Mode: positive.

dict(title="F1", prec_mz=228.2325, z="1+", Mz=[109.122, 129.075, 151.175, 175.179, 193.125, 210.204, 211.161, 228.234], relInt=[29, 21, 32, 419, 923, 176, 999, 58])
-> Tentative composition C14H30NO+. This scan alone may not settle the call. Much of the strong signal is not assigned to this ion. Retention 10.2 min.

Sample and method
MS platform: LTQ Velos ETD
This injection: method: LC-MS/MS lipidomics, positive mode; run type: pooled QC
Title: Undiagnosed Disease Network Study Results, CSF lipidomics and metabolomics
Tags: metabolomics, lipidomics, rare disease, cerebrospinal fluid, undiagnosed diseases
